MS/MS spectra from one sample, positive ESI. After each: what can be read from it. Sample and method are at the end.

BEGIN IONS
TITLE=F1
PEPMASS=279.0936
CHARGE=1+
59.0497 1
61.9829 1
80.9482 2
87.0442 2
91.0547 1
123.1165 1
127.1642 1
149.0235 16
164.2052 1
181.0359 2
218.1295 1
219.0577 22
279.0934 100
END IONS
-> The ion is C18H16OP+. Retention 0.2 min.

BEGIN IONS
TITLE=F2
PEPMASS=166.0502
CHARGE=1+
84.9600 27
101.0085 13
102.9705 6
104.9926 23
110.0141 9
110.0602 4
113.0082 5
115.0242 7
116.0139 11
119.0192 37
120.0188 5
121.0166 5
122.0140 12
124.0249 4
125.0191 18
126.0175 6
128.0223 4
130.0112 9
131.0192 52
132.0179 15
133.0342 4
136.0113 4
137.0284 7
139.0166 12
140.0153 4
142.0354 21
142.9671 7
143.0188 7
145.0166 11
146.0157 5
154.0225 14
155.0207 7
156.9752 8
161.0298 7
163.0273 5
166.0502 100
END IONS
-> Ion formula probably C8H8NO3+. A better scan would help confirm this. Much of the strong signal is not assigned to this ion. Retention 0.2 min.

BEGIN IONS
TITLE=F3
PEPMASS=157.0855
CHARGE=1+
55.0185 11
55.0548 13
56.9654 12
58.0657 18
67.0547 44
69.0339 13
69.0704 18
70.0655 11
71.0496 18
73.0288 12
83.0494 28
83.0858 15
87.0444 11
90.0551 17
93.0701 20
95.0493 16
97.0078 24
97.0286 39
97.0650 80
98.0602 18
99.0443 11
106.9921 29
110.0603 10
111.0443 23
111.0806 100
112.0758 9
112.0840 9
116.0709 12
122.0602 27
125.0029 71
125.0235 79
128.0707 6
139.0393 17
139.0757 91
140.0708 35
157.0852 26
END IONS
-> Mass differences fit H2O to 139.0757, CH2O2 to 111.0806, C2H6O to 111.0443, C2H4O2 to 97.0650. By mass alone: 93.0701 C7H9+, 90.0551 C3H8NO2+, 83.0858 C6H11+, 69.0704 C5H9+, 67.0547 C5H7+. Retention 0.4 min.

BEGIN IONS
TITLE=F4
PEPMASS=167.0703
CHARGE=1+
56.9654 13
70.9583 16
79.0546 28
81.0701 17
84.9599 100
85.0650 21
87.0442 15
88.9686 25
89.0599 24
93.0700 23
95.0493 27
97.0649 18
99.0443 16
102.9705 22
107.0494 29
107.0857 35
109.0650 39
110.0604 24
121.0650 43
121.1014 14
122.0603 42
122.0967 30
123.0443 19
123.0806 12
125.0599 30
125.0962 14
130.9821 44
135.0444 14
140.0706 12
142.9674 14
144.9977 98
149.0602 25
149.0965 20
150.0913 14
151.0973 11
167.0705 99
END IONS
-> Mass differences fit H2O to 149.0602, C2H2O to 125.0599, CH2O2 to 121.0650, C2H4O2 to 107.0494. By mass alone: 107.0857 C8H11+, 93.0700 C7H9+, 89.0599 C4H9O2+, 81.0701 C6H9+, 79.0546 C6H7+. Often a marker: 89.0599 (polyethylene glycol unit); isomers are possible. Retention 0.4 min.

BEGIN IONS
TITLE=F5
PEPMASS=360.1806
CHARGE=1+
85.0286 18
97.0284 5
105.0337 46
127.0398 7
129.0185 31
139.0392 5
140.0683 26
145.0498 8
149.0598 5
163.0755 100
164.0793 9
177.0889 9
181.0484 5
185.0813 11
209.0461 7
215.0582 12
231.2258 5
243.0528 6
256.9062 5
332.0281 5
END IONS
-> Likely formula C20H22O5 ([M+NH4]+, ion C20H26NO5+). Class: Benzene and substituted derivatives. Retention 0.6 min.
Structure candidates for C20H22O5 [M+NH4]+, most likely first: 30% Di(propylene glycol) dibenzoate, CC(COCC(C)OC(=O)c1ccccc1)OC(=O)c1ccccc1; 14% 2-(2-benzoyloxypropoxy)propyl benzoate, CC(COC(=O)c1ccccc1)OCC(C)OC(=O)c1ccccc1; 8% 3-(3-benzoyloxypropoxy)propyl benzoate, O=C(OCCCOCCCOC(=O)c1ccccc1)c1ccccc1; 7% 2-(1-benzoyloxypropan-2-yloxy)propyl benzoate, CC(COC(=O)c1ccccc1)OC(C)COC(=O)c1ccccc1; 41% not listed

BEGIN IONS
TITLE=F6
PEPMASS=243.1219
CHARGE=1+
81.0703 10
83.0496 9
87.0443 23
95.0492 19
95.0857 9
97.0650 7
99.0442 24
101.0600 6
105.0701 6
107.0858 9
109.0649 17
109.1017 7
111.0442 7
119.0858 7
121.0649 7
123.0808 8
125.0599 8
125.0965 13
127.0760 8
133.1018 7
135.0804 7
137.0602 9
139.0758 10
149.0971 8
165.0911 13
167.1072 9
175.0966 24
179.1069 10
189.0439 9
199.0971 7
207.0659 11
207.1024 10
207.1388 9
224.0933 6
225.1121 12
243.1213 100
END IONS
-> Ion formula probably C12H19O5+. A better scan would help confirm this. Retention 0.6 min.

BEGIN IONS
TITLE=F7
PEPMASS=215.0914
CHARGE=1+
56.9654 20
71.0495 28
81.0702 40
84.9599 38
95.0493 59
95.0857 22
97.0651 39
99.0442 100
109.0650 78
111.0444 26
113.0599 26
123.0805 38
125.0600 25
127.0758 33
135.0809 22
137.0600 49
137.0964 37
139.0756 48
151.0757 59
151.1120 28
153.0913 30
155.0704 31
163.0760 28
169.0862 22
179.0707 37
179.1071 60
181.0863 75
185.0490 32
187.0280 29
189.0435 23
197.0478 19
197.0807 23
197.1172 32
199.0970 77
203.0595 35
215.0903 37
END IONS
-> Likely formula C10H14O5 ([M+H]+, ion C10H15O5+). A better scan would help confirm this. Retention 0.7 min.

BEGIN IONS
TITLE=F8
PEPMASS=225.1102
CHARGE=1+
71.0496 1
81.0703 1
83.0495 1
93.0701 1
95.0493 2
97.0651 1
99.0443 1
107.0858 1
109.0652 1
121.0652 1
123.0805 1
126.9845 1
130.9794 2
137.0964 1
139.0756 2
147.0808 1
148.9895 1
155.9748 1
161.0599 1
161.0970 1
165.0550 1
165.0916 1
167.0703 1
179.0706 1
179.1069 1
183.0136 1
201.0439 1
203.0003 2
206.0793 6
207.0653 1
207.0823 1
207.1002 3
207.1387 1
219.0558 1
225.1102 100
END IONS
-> Fragments: 207.1002 C10H16NaO3+, 165.0916 C10H13O2+, 139.0756 C8H11O2+, 137.0964 C9H13O+, 121.0652 C8H9O+, 95.0493 C6H7O+. Likely formula C10H18O4 ([M+Na]+, ion C10H18NaO4+). Retention 0.7 min.

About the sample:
Organism: Homo sapiens
Instrument: Q Exactive
Sample: material: arm skin swab; method: C18 reverse phase, positive ESI, Q Exactive; extract: ethanol-water (9:1); time: day 7
Tags: SEED, untargeted metabolomics, fecal
